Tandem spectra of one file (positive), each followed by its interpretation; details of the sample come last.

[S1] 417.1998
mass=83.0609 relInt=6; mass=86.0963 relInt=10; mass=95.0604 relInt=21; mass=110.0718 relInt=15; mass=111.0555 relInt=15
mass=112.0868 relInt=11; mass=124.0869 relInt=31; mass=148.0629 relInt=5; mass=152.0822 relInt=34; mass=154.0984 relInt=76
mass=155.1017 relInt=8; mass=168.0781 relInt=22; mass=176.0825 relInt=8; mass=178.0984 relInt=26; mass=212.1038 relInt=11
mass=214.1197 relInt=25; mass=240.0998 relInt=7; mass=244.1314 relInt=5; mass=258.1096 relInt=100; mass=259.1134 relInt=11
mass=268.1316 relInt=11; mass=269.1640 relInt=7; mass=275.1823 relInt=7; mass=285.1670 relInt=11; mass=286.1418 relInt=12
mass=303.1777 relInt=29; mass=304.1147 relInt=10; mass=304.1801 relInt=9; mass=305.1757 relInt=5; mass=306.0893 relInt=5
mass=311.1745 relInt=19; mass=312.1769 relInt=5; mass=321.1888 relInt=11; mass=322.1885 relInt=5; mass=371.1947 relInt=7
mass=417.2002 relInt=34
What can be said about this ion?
Formula candidates: C17H29N4O8+, score 0.13. Neutral losses: C8H13NO5 to 214.1197. Low-mass fragments fit 86.0963 C5H12N+. Elutes at 24 s.

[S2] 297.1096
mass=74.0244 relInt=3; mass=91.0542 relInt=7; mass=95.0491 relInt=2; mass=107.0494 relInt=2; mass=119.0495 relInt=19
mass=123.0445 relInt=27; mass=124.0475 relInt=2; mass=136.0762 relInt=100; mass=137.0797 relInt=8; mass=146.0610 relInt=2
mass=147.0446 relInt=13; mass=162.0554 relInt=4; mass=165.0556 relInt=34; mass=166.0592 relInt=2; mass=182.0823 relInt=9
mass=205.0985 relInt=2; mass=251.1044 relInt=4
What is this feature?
[M+H]+ of C13H16N2O6; best candidate, uncertain: NC(CC(=O)NC(Cc1ccc(O)cc1)C(=O)O)C(=O)O. Estimated probability 0.62. Elutes at 28 s.
Fragment ions: m/z 91.0542 C7H7+ | m/z 119.0495 C8H7O+ (C5H10N2O5 lost) | m/z 123.0445 C7H7O2+ (C6H10N2O4 lost) | m/z 136.0762 C8H10NO+ (C5H7NO5 lost) | m/z 147.0446 C9H7O2+ (C4H10N2O4 lost) | m/z 162.0554 C9H8NO2+ (C4H9NO4 lost) | m/z 165.0556 C9H9O3+ (C4H8N2O3 lost) | m/z 182.0823 C9H12NO3+ (C4H5NO3 lost) | m/z 251.1044 C12H15N2O4+ (CH2O2 lost)
Ranked candidates for C13H16N2O6 [M+H]+: 62% NC(CC(=O)NC(Cc1ccc(O)cc1)C(=O)O)C(=O)O | 12% Aspartyltyrosine, NC(CC(=O)O)C(=O)NC(Cc1ccc(O)cc1)C(=O)O | 3% NC(CC(=O)OC(=O)C(N)Cc1ccc(O)cc1)C(=O)O | 23% something else

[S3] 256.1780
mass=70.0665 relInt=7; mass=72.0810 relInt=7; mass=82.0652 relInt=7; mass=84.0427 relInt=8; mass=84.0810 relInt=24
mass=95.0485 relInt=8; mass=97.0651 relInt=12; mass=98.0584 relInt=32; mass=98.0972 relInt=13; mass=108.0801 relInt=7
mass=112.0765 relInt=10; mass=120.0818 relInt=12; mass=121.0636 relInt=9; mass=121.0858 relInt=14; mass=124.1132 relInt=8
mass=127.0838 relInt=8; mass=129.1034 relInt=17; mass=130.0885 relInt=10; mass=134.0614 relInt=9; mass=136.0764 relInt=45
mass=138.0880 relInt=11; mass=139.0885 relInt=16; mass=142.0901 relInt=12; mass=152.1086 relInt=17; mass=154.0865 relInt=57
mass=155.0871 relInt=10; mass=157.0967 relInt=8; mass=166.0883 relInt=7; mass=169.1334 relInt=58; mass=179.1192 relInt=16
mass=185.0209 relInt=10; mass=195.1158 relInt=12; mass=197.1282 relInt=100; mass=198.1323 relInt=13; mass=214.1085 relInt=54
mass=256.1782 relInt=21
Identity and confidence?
C11H22N5O2+; most likely C11H21N5O2 as [M+H]+. No structure assigned. A better scan would help confirm this. Estimated probability 0.91. Elutes at 29 s.
Fragment ions: m/z 70.0665 C4H8N+ (C7H14N4O2 lost) | m/z 72.0810 C4H10N+ (C7H12N4O2 lost) | m/z 82.0652 C5H8N+ (C6H14N4O2 lost) | m/z 84.0810 C5H10N+ (C6H12N4O2 lost) | m/z 95.0485 C6H7O+ (C5H15N5O lost) | m/z 97.0651 C6H9O+ (C5H13N5O lost) | m/z 98.0972 C6H12N+ (C5H10N4O2 lost) | m/z 108.0801 C7H10N+ (C4H12N4O2 lost) | m/z 112.0765 C6H10NO+ (C5H12N4O lost) | m/z 120.0818 C8H10N+ (C3H12N4O2 lost) | m/z 124.1132 C8H14N+ (C3H8N4O2 lost) | m/z 129.1034 C6H13N2O+ (C5H9N3O lost) | m/z 130.0885 C6H12NO2+ (C5H10N4 lost) | m/z 134.0614 C8H8NO+ (C3H14N4O lost) | m/z 136.0764 C8H10NO+ (C3H12N4O lost) | m/z 139.0885 C7H11N2O+ (C4H11N3O lost) | m/z 152.1086 C9H14NO+ (C2H8N4O lost) | m/z 154.0865 C8H12NO2+ (C3H10N4 lost) | m/z 166.0883 C9H12NO2+ (C2H10N4 lost) | m/z 169.1334 C9H17N2O+ (C2H5N3O lost) | m/z 179.1192 C10H15N2O+ (CH7N3O lost) | m/z 195.1158 C10H15N2O2+ (CH7N3 lost) | m/z 197.1282 C10H17N2O2+ (CH5N3 lost) | m/z 256.1782 C11H22N5O2+ (precursor)
Ranked candidates for C11H21N5O2 [M+H]+: 15% CC(C)C1NC(=O)C(CCCNC(=N)N)NC1=O (in silico) | 85% something else

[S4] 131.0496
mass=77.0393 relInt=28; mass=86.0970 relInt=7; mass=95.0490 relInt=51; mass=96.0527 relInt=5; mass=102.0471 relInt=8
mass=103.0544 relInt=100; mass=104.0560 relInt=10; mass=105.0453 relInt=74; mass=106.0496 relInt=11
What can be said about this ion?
Composition C9H7O+; not identified further. Elutes at 32 s.

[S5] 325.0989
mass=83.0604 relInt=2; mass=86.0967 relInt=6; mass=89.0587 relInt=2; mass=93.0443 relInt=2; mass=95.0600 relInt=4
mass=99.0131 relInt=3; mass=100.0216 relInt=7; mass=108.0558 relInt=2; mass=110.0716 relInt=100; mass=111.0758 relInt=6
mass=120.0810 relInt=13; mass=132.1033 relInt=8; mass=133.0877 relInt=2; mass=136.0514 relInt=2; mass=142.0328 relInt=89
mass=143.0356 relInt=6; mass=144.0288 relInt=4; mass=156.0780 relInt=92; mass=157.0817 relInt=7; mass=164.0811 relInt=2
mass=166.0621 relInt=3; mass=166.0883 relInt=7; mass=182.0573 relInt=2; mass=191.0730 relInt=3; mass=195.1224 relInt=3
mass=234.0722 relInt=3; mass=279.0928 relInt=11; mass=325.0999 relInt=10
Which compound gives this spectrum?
Neutral losses: CH2O2 to 279.0928. Low-mass fragments fit 86.0967 C5H12N+. Elutes at 36 s.

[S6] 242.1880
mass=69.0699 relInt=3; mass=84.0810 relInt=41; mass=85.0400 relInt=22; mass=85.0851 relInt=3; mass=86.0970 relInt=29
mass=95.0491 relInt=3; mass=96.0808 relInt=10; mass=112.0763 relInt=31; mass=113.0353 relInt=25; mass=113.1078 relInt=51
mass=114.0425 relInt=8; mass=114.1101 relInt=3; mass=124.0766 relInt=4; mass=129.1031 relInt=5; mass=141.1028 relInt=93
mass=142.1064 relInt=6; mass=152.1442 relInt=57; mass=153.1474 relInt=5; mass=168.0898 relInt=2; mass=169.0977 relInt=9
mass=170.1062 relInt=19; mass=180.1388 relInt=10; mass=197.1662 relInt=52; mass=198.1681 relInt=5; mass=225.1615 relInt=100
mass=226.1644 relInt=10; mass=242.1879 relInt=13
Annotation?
C12H24N3O2+; most likely C12H23N3O2 as [M+H]+. No structure assigned. Estimated probability 0.83. Elutes at 37 s.
Fragment ions: m/z 84.0810 C5H10N+ (C7H14N2O2 lost) | m/z 85.0400 C3H5N2O+ (C9H19NO lost) | m/z 86.0970 C5H12N+ (C7H12N2O2 lost) | m/z 96.0808 C6H10N+ (C6H14N2O2 lost) | m/z 112.0763 C6H10NO+ (C6H14N2O lost) | m/z 113.0353 C4H5N2O2+ (C8H19N lost) | m/z 113.1078 C6H13N2+ (C6H11NO2 lost) | m/z 124.0766 C7H10NO+ (C5H14N2O lost) | m/z 129.1031 C6H13N2O+ (C6H11NO lost) | m/z 141.1028 C7H13N2O+ (C5H11NO lost) | m/z 152.1442 C10H18N+ (C2H6N2O2 lost) | m/z 169.0977 C8H13N2O2+ (C4H11N lost) | m/z 180.1388 C11H18NO+ (CH6N2O lost) | m/z 197.1662 C11H21N2O+ (CH3NO lost) | m/z 225.1615 C12H21N2O2+ (NH3 lost) | m/z 242.1879 C12H24N3O2+ (precursor)
Ranked candidates for C12H23N3O2 [M+H]+: 25% 3-(4-aminobutyl)-6-(2-methylpropyl)piperazine-2,5-dione, CC(C)CC1NC(=O)C(CCCCN)NC1=O | 6% 3-(4-aminobutyl)-6-[(2S)-butan-2-yl]piperazine-2,5-dione, CCC(C)C1NC(=O)C(CCCCN)NC1=O (in silico) | 69% something else

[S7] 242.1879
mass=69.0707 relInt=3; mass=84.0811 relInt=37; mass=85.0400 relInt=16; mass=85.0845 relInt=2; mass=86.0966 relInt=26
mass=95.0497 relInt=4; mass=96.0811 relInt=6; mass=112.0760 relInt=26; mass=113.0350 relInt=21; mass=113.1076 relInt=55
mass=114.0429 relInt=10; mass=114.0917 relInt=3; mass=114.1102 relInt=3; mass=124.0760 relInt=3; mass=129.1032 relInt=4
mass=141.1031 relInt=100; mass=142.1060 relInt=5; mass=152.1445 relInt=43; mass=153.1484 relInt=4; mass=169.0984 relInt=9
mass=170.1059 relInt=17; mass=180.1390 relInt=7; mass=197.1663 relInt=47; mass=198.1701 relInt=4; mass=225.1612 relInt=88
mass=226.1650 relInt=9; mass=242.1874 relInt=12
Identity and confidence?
C12H24N3O2+; most likely C12H23N3O2 as [M+H]+. No structure assigned. Estimated probability 0.83. Elutes at 39 s.
Fragment ions: m/z 84.0811 C5H10N+ (C7H14N2O2 lost) | m/z 85.0400 C3H5N2O+ (C9H19NO lost) | m/z 86.0966 C5H12N+ (C7H12N2O2 lost) | m/z 96.0811 C6H10N+ (C6H14N2O2 lost) | m/z 112.0760 C6H10NO+ (C6H14N2O lost) | m/z 113.0350 C4H5N2O2+ (C8H19N lost) | m/z 113.1076 C6H13N2+ (C6H11NO2 lost) | m/z 141.1031 C7H13N2O+ (C5H11NO lost) | m/z 152.1445 C10H18N+ (C2H6N2O2 lost) | m/z 169.0984 C8H13N2O2+ (C4H11N lost) | m/z 180.1390 C11H18NO+ (CH6N2O lost) | m/z 197.1663 C11H21N2O+ (CH3NO lost) | m/z 225.1612 C12H21N2O2+ (NH3 lost) | m/z 242.1874 C12H24N3O2+ (precursor)

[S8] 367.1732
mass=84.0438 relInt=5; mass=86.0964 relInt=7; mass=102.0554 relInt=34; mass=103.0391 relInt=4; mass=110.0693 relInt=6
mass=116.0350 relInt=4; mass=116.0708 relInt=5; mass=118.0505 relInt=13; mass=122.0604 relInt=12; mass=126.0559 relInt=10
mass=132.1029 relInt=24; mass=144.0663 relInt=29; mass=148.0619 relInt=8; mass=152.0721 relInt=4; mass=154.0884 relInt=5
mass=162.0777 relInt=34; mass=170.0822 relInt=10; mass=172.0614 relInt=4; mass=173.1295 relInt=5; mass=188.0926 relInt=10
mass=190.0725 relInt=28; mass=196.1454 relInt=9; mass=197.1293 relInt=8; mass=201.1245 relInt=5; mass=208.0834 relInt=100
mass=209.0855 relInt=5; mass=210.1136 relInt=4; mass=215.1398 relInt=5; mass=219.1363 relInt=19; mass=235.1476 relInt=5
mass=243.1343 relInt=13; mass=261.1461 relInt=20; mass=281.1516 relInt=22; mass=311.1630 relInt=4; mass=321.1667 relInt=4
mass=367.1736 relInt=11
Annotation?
Tentative composition C14H27N2O9+. Estimated probability 0.65. Elutes at 41 s.
Fragment ions: m/z 84.0438 C4H6NO+ | m/z 86.0964 C5H12N+ | m/z 102.0554 C4H8NO2+ | m/z 116.0708 C5H10NO2+ | m/z 118.0505 C4H8NO3+ | m/z 122.0604 C7H8NO+ | m/z 126.0559 C6H8NO2+ | m/z 132.1029 C6H14NO2+ | m/z 144.0663 C6H10NO3+ | m/z 148.0619 C5H10NO4+ | m/z 152.0721 C8H10NO2+ | m/z 154.0884 C8H12NO2+ | m/z 162.0777 C6H12NO4+ | m/z 170.0822 C8H12NO3+ (C6H15NO6 lost) | m/z 173.1295 C8H17N2O2+ (C6H10O7 lost) | m/z 188.0926 C8H14NO4+ (C6H13NO5 lost) | m/z 190.0725 C7H12NO5+ (C7H15NO4 lost) | m/z 197.1293 C10H17N2O2+ (C4H10O7 lost) | m/z 201.1245 C9H17N2O3+ (C5H10O6 lost) | m/z 208.0834 C7H14NO6+ (C7H13NO3 lost) | m/z 210.1136 C11H16NO3+ (C3H11NO6 lost) | m/z 215.1398 C10H19N2O3+ (C4H8O6 lost) | m/z 219.1363 C9H19N2O4+ (C5H8O5 lost) | m/z 235.1476 C13H19N2O2+ (CH8O7 lost) | m/z 243.1343 C11H19N2O4+ (C3H8O5 lost) | m/z 261.1461 C11H21N2O5+ (C3H6O4 lost) | m/z 367.1736 C14H27N2O9+ (precursor)

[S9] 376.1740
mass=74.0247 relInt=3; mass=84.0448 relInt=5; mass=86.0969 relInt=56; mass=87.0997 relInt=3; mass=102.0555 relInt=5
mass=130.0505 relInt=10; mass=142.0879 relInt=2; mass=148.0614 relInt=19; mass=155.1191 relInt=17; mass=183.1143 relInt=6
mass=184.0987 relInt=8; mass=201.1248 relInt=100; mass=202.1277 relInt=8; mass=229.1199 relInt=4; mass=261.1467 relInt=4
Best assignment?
[M+H]+ of C15H25N3O8; a weak lead is Asp-Leu-Glu, CC(C)CC(NC(=O)C(N)CC(=O)O)C(=O)NC(CCC(=O)O)C(=O)O or something close to it. Estimated probability 0.52. Elutes at 42 s.
Fragment ions: m/z 84.0448 C4H6NO+ | m/z 86.0969 C5H12N+ | m/z 102.0555 C4H8NO2+ | m/z 130.0505 C5H8NO3+ | m/z 148.0614 C5H10NO4+ | m/z 155.1191 C8H15N2O+ | m/z 183.1143 C9H15N2O2+ (C6H11NO6 lost) | m/z 184.0987 C9H14NO3+ (C6H12N2O5 lost) | m/z 201.1248 C9H17N2O3+ (C6H9NO5 lost) | m/z 229.1199 C10H17N2O4+ (C5H9NO4 lost) | m/z 261.1467 C11H21N2O5+ (C4H5NO3 lost)
Ranked candidates for C15H25N3O8 [M+H]+: 11% Asp-Ile-Glu, CCC(C)C(NC(=O)C(N)CC(=O)O)C(=O)NC(CCC(=O)O)C(=O)O | 9% Asp-Leu-Glu, CC(C)CC(NC(=O)C(N)CC(=O)O)C(=O)NC(CCC(=O)O)C(=O)O | 4% CC(C)CC(NC(=O)CC(N)C(=O)O)C(=O)NC(CCC(=O)O)C(=O)O (in silico) | 76% something else

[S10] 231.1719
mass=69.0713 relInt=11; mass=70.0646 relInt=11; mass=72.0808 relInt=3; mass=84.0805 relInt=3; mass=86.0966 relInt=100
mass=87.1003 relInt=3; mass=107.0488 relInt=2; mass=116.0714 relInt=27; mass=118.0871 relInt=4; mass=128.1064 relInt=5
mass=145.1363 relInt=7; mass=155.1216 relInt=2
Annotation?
[M+H]+ of C11H22N2O3; a weak lead is H-Ile-Val-OH, CCC(C)C(N)C(=O)NC(C(=O)O)C(C)C or something close to it. Estimated probability 0.58. Elutes at 46 s.
Fragment ions: m/z 69.0713 C5H9+ (C6H14N2O3 lost) | m/z 70.0646 C4H8N+ (C7H15NO3 lost) | m/z 86.0966 C5H12N+ (C6H11NO3 lost) | m/z 116.0714 C5H10NO2+ (C6H13NO lost) | m/z 128.1064 C7H14NO+ (C4H9NO2 lost)
Ranked candidates for C11H22N2O3 [M+H]+: 11% H-Ile-Val-OH, CCC(C)C(N)C(=O)NC(C(=O)O)C(C)C | 9% Leucylvaline, CC(C)CC(N)C(=O)NC(C(=O)O)C(C)C | 80% something else

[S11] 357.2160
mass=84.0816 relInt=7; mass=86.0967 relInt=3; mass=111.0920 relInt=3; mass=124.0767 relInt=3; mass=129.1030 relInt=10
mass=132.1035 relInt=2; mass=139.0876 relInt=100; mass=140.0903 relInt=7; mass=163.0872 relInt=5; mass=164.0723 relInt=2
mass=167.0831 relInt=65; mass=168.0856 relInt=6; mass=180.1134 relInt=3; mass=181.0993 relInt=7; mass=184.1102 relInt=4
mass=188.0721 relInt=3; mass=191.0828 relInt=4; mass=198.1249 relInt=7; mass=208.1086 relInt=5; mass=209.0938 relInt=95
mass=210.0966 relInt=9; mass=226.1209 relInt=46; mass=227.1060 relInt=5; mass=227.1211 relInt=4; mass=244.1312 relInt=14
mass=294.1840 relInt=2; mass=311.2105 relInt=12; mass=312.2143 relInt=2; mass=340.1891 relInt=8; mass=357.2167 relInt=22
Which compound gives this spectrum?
Tentative composition C16H29N4O5+. Estimated probability 0.54. Elutes at 51 s.
Fragment ions: m/z 84.0816 C5H10N+ | m/z 129.1030 C6H13N2O+ | m/z 139.0876 C7H11N2O+ | m/z 163.0872 C9H11N2O+ (C7H18N2O4 lost) | m/z 167.0831 C8H11N2O2+ (C8H18N2O3 lost) | m/z 181.0993 C9H13N2O2+ (C7H16N2O3 lost) | m/z 198.1249 C9H16N3O2+ (C7H13NO3 lost) | m/z 208.1086 C10H14N3O2+ (C6H15NO3 lost) | m/z 209.0938 C10H13N2O3+ (C6H16N2O2 lost) | m/z 226.1209 C10H16N3O3+ (C6H13NO2 lost) | m/z 227.1211 C14H15N2O+ (C2H14N2O4 lost) | m/z 244.1312 C10H18N3O4+ (C6H11NO lost) | m/z 311.2105 C15H27N4O3+ (CH2O2 lost) | m/z 340.1891 C16H26N3O5+ (NH3 lost) | m/z 357.2167 C16H29N4O5+ (precursor)

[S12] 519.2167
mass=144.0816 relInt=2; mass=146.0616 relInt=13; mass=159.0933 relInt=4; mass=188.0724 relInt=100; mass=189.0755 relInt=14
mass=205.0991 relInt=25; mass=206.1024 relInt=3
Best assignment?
Formula candidates: C26H35N2O7S+, score 0.11. Elutes at 54 s.

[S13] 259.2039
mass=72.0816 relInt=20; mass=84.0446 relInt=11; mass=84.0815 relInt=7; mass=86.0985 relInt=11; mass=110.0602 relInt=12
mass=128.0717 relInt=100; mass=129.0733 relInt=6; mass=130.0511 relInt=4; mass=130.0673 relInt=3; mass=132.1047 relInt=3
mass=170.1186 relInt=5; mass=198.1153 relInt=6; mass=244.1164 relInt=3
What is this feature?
Formula candidates: C13H27N2O3+, score 0.15. Low-mass fragments fit 86.0985 C5H12N+, 84.0815 C5H10N+, 72.0816 C4H10N+. Elutes at 55 s.

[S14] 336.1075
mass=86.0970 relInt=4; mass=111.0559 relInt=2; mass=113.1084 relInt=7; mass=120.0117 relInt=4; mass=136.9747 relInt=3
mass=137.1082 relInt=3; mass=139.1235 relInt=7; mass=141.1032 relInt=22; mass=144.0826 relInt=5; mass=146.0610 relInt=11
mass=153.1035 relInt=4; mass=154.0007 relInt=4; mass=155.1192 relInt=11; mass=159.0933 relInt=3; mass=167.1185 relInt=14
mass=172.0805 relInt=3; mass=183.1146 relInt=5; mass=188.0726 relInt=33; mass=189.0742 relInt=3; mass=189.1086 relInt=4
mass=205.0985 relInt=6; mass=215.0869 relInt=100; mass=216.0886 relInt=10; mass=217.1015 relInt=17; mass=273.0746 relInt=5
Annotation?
Reads as metal adduct ion. Estimated probability 0.54. Elutes at 56 s.

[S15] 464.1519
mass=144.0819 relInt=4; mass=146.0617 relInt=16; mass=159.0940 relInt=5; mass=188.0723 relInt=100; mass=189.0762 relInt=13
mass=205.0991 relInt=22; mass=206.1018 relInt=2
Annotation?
Formula candidates: C17H26N3O12+, score 0.23. Elutes at 59 s.

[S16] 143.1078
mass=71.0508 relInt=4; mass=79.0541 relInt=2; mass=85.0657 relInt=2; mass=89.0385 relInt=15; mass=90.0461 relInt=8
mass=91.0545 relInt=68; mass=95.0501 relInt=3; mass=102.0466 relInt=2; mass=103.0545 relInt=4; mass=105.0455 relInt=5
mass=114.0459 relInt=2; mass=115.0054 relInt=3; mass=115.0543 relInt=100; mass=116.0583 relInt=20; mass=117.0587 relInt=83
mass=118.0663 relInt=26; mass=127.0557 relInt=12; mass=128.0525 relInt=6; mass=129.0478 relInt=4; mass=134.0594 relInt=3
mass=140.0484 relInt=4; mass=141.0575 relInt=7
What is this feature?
Tentative composition C8H15O2+. Much of the strong signal is not assigned to this ion. Elutes at 60 s.

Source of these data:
Organism: Homo sapiens
Acquired on: maXis
Study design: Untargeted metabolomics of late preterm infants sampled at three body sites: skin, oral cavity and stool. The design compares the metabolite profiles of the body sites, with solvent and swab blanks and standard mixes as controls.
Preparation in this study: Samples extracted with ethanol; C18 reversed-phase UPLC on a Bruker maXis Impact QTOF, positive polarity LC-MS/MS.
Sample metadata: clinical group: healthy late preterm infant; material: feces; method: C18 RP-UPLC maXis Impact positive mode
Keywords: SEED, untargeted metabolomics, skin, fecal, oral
